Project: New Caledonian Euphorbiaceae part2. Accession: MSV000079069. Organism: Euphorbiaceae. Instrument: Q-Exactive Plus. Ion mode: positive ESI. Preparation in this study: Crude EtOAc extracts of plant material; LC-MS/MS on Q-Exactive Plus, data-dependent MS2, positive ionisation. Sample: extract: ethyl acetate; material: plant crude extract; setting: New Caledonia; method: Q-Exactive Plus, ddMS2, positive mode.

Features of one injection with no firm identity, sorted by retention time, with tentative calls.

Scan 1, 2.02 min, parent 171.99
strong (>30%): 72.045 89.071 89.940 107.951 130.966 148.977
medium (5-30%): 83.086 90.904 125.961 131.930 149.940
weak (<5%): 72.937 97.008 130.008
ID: Likely inorganic or metal-containing ion. (p = 0.80)

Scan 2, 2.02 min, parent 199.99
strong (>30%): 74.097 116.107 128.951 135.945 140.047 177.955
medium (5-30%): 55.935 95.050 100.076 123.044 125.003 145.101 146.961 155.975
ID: Likely iron adduct ion: FeC4H13O3Cl+. (p = 0.88)

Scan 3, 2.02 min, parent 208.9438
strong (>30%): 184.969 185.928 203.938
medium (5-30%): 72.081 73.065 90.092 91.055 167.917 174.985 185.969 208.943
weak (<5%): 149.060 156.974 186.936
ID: Likely inorganic or metal-containing ion. (p = 0.80)

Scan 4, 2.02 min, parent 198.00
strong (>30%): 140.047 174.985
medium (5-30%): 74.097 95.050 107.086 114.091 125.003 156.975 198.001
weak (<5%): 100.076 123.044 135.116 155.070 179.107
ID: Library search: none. Formula: undetermined.

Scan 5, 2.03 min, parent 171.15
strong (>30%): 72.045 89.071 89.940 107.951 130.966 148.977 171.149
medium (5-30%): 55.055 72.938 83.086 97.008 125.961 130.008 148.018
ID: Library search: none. Formula: undetermined. Small ions: 89.071 C3H9N2O+, 83.086 C6H11+, 72.045 C3H6NO+.

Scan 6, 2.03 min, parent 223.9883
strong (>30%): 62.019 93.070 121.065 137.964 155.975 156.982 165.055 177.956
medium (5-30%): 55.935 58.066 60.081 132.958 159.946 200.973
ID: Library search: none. Formula: undetermined.

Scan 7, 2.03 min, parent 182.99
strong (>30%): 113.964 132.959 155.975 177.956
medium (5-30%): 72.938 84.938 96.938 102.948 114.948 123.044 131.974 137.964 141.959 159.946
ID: Likely inorganic or metal-containing ion. (p = 0.80)

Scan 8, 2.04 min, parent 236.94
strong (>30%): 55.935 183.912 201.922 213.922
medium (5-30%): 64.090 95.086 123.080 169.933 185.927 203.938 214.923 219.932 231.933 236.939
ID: Likely inorganic or metal-containing ion. (p = 0.80)
